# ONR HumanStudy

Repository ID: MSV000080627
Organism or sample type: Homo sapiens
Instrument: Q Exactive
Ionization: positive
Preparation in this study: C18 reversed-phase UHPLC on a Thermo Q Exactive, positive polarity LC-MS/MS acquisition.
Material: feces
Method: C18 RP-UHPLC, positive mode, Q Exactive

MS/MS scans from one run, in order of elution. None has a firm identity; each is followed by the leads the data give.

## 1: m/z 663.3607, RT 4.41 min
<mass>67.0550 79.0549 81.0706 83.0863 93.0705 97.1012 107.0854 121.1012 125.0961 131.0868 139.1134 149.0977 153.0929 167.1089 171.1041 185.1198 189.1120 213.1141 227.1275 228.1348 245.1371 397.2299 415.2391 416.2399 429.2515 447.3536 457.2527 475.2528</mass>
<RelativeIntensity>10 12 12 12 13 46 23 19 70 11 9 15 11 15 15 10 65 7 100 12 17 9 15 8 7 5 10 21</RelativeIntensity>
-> Likely formula C32H54O14 ([M+H]+, ion C32H55O14+). Confidence 0.86.
Peaks:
67.0550 = C5H7+
79.0549 = C6H7+
81.0706 = C6H9+
83.0863 = C6H11+
93.0705 = C7H9+
97.1012 = C7H13+
107.0854 = C8H11+
121.1012 = C9H13+
125.0961 = C8H13O+
131.0868 = C10H11+
189.1120 = C9H17O4+
227.1275 = C12H19O4+
245.1371 = C12H21O5+
429.2515 = C22H37O8+
475.2528 = C23H39O10+

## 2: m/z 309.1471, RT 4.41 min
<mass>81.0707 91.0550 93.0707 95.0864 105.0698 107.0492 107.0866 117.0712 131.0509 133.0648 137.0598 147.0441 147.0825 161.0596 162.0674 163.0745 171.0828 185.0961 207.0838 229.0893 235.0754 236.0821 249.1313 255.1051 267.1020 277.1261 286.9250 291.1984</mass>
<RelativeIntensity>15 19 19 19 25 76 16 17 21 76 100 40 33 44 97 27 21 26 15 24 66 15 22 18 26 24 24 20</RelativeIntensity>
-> Neutral losses: C3H6 to 267.1020. Small ions: 107.0866 C8H11+, 105.0698 C8H9+, 95.0864 C7H11+, 93.0707 C7H9+, 91.0550 C7H7+, 81.0707 C6H9+. Possible markers: 91.0550 (benzyl or tropylium). Formula: undetermined. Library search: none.

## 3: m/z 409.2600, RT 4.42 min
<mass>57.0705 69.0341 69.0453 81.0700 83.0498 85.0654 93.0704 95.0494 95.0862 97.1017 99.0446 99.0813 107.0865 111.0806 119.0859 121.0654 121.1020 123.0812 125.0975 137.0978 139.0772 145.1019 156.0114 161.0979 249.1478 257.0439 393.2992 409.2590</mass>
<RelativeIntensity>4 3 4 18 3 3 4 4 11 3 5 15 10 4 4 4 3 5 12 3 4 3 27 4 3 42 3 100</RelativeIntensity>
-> Small ions: 145.1019 C11H13+, 125.0975 C8H13O+, 121.1020 C9H13+, 119.0859 C9H11+, 107.0865 C8H11+, 99.0813 C6H11O+, 97.1017 C7H13+, 95.0862 C7H11+, 93.0704 C7H9+, 81.0700 C6H9+, 69.0453 C3H5N2+, 57.0705 C4H9+. Formula: undetermined. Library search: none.

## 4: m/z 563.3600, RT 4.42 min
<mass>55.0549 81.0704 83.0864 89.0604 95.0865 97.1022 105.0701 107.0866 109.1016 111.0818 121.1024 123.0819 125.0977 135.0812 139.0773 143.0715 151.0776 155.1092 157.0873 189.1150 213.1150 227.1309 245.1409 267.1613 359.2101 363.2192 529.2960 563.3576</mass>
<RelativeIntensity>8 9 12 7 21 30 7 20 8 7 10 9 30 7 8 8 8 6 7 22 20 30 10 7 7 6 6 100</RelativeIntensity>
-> Small ions: 135.0812 C9H11O+, 121.1024 C9H13+, 111.0818 C7H11O+, 109.1016 C8H13+, 107.0866 C8H11+, 105.0701 C8H9+, 97.1022 C7H13+, 95.0865 C7H11+, 89.0604 C4H9O2+, 83.0864 C6H11+, 81.0704 C6H9+, 55.0549 C4H7+. Possible markers: 89.0604 (polyethylene glycol unit). Formula: undetermined. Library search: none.

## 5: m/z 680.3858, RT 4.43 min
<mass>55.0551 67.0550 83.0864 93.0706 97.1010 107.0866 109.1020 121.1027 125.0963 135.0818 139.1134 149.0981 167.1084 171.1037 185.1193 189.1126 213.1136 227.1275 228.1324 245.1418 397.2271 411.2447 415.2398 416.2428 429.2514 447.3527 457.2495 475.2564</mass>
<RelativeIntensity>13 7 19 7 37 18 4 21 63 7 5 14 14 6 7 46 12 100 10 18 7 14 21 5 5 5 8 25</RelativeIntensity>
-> Composition C32H58NO14+; not identified further. This scan alone may not settle the call. Confidence 0.94.
Peaks:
55.0551 = C4H7+
67.0550 = C5H7+
83.0864 = C6H11+
93.0706 = C7H9+
97.1010 = C7H13+
107.0866 = C8H11+
109.1020 = C8H13+
125.0963 = C8H13O+
135.0818 = C9H11O+
189.1126 = C9H17O4+
213.1136 = C11H17O4+
227.1275 = C12H19O4+
429.2514 = C22H37O8+
475.2564 = C23H39O10+

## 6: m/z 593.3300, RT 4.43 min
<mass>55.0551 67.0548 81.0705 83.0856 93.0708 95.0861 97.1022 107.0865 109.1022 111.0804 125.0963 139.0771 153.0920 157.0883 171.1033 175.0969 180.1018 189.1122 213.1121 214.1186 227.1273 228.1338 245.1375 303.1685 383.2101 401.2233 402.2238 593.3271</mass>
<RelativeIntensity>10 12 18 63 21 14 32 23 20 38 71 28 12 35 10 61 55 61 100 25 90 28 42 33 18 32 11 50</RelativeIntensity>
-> [M+H]+ of C33H44N4O6; best candidate, uncertain: Urobilinogen, CCC1=C(C)C(Cc2[nH]c(Cc3[nH]c(CC4NC(=O)C(C)=C4CC)c(C)c3CCC(=O)O)c(CCC(=O)O)c2C)NC1=O. Class: Tetrapyrroles and derivatives. This scan alone may not settle the call. Confidence 0.55.
Peaks:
55.0551 = C4H7+
67.0548 = C5H7+
81.0705 = C6H9+
83.0856 = C6H11+
93.0708 = C7H9+
95.0861 = C7H11+
97.1022 = C7H13+
107.0865 = C8H11+
109.1022 = C8H13+
111.0804 = C7H11O+
125.0963 = C8H13O+
153.0920 = C9H13O2+
180.1018 = C10H14NO2+
214.1186 = C9H16N3O3+
228.1338 = C10H18N3O3+
593.3271 = C33H45N4O6+ (precursor)
Candidates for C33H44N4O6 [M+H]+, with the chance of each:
0.55 Urobilinogen, CCC1=C(C)C(Cc2[nH]c(Cc3[nH]c(CC4NC(=O)C(C)=C4CC)c(C)c3CCC(=O)O)c(CCC(=O)O)c2C)NC1=O
0.05 CCC1=C(C)C(Cc2[nH]c(Cc3[nH]c(CC4NC(=O)C(CC)=C4C)c(C)c3CCC(=O)O)c(CCC(=O)O)c2C)NC1=O
0.40 other

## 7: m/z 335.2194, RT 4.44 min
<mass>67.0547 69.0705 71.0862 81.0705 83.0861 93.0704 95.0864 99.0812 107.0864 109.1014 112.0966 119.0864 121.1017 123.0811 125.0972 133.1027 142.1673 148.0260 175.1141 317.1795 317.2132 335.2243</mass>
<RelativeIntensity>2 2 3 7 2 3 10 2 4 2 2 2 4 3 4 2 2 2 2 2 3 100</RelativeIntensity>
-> Best ion formula, uncertain: C20H31O4+. Confidence 0.79.
Peaks:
67.0547 = C5H7+
69.0705 = C5H9+
71.0862 = C5H11+
81.0705 = C6H9+
83.0861 = C6H11+
93.0704 = C7H9+
95.0864 = C7H11+
99.0812 = C6H11O+
107.0864 = C8H11+
109.1014 = C8H13+
119.0864 = C9H11+
121.1017 = C9H13+
123.0811 = C8H11O+
125.0972 = C8H13O+
317.2132 = C20H29O3+ (H2O lost)
335.2243 = C20H31O4+ (precursor)

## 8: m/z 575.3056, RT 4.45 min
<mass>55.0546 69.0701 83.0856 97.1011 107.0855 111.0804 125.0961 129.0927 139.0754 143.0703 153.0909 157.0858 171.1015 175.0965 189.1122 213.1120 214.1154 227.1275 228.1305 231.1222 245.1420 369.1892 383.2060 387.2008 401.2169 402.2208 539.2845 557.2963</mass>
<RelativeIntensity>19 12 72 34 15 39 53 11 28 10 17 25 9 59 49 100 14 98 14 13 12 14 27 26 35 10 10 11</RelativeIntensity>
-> Best ion formula, uncertain: C28H47O12+.
Peaks:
55.0546 = C4H7+
69.0701 = C5H9+
83.0856 = C6H11+
97.1011 = C7H13+
107.0855 = C8H11+
111.0804 = C7H11O+
125.0961 = C8H13O+
139.0754 = C8H11O2+
143.0703 = C7H11O3+
153.0909 = C9H13O2+
157.0858 = C8H13O3+
171.1015 = C9H15O3+
175.0965 = C8H15O4+
189.1122 = C9H17O4+
213.1120 = C11H17O4+
227.1275 = C12H19O4+
231.1222 = C11H19O5+
369.1892 = C19H29O7+
383.2060 = C20H31O7+
387.2008 = C19H31O8+
401.2169 = C20H33O8+
539.2845 = C28H43O10+ (2 H2O lost)
557.2963 = C28H45O11+ (H2O lost)
